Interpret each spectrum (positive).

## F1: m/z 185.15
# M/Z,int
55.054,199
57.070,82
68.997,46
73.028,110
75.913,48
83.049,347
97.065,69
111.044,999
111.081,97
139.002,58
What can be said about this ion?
No formula scored well. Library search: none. Retention 3.9 min.

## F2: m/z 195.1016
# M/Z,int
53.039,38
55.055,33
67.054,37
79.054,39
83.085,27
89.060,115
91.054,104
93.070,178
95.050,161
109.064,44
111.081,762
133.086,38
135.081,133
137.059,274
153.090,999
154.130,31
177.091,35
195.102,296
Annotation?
Low-mass fragments fit 111.081 C7H11O+, 95.050 C6H7O+, 93.070 C7H9+, 91.054 C7H7+, 89.060 C4H9O2+. No formula scored well. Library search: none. Retention 3.9 min.

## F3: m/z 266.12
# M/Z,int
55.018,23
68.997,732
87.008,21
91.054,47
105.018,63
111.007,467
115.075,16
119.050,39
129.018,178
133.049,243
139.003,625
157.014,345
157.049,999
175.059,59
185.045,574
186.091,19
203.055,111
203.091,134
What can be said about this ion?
No formula scored well. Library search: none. Retention 3.9 min.

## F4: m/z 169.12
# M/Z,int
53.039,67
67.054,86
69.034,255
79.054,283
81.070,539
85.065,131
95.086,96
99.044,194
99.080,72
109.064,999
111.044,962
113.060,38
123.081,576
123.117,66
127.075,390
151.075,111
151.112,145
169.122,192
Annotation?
Low-mass fragments fit 127.075 C7H11O2+, 123.081 C8H11O+, 109.064 C7H9O+, 99.080 C6H11O+, 99.044 C5H7O2+, 95.086 C7H11+. No formula scored well. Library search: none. Retention 3.9 min.

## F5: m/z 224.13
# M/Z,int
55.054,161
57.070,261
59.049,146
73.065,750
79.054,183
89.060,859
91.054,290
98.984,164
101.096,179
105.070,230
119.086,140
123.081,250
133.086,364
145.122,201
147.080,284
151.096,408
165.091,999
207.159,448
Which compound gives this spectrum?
Low-mass fragments fit 145.122 C8H17O2+, 133.086 C6H13O3+, 123.081 C8H11O+, 119.086 C9H11+, 105.070 C8H9+, 101.096 C6H13O+, 91.054 C7H7+, 89.060 C4H9O2+, 73.065 C4H9O+, 59.049 C3H7O+, 57.070 C4H9+, 55.054 C4H7+. No formula scored well. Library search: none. Retention 3.9 min.

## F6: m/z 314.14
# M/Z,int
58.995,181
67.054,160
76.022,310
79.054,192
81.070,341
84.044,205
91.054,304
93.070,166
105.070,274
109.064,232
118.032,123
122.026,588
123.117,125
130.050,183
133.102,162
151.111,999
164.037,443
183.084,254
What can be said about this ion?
Low-mass fragments fit 151.111 C10H15O+, 130.050 C5H8NO3+, 123.117 C9H15+, 105.070 C8H9+, 93.070 C7H9+, 91.054 C7H7+, 84.044 C4H6NO+, 81.070 C6H9+, 79.054 C6H7+, 67.054 C5H7+. No formula scored well. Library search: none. Retention 3.9 min.

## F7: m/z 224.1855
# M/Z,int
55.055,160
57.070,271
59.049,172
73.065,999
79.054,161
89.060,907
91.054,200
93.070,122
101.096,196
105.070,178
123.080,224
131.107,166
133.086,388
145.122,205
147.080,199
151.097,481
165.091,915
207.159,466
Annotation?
No formula scored well. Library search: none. Retention 3.9 min.

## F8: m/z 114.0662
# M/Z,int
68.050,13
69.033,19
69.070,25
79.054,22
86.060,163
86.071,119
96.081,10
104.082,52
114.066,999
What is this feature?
Low-mass fragments fit 86.071 C3H8N3+, 86.060 C4H8NO+, 69.070 C5H9+, 69.033 C4H5O+, 68.050 C4H6N+. No formula scored well. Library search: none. Retention 3.9 min.

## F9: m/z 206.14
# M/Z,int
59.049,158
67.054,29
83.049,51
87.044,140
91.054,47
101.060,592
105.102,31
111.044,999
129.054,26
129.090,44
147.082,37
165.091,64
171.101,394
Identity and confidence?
Low-mass fragments fit 101.060 C5H9O2+, 87.044 C4H7O2+, 59.049 C3H7O+. No formula scored well. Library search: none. Retention 3.9 min.

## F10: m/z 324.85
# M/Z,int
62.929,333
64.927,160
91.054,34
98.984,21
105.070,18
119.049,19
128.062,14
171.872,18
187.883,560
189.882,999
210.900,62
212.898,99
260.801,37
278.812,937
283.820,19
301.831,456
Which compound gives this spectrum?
Likely inorganic or metal-containing ion. Estimated probability 0.80. Retention 3.9 min.

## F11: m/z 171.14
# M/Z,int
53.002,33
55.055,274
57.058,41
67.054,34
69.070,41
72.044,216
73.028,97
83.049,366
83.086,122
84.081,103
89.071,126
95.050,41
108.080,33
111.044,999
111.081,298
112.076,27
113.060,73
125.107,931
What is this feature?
Low-mass fragments fit 113.060 C6H9O2+, 111.081 C7H11O+, 83.086 C6H11+, 55.055 C4H7+. No formula scored well. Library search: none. Retention 3.9 min.

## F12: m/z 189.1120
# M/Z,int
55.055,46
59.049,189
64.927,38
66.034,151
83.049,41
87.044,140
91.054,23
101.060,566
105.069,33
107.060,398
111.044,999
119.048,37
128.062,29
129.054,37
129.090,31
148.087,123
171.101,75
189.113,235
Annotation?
Low-mass fragments fit 148.087 C8H10N3+, 107.060 C6H7N2+, 101.060 C5H9O2+, 87.044 C4H7O2+, 66.034 C4H4N+, 59.049 C3H7O+. No formula scored well. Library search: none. Retention 3.9 min.

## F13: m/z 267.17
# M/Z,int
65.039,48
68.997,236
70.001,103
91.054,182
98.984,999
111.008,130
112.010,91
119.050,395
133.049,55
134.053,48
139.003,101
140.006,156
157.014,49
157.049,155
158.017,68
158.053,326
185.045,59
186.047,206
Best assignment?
Low-mass fragments fit 111.008 C5H3O3+, 91.054 C7H7+. No formula scored well. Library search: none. Retention 4.0 min.

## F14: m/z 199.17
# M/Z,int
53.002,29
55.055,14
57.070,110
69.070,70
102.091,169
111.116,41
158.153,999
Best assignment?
Low-mass fragments fit 69.070 C5H9+, 57.070 C4H9+. No formula scored well. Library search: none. Retention 4.0 min.

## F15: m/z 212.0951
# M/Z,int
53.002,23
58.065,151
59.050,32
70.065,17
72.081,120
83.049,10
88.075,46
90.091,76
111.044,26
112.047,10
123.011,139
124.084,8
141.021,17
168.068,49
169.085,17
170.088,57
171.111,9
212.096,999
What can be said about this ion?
Low-mass fragments fit 90.091 C4H12NO+, 88.075 C4H10NO+, 72.081 C4H10N+, 70.065 C4H8N+, 59.050 C3H7O+, 58.065 C3H8N+. No formula scored well. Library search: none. Retention 4.0 min.

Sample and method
Organism: Homo sapiens
Mass spectrometer: Q Exactive
Smoking: Smoker
Extract: chloroform/methanol/water (1:3:1)
Method: pHILIC, Q Exactive, positive mode MS/MS
Clinical group: resistant hypertension patients
Material: urine
Dataset: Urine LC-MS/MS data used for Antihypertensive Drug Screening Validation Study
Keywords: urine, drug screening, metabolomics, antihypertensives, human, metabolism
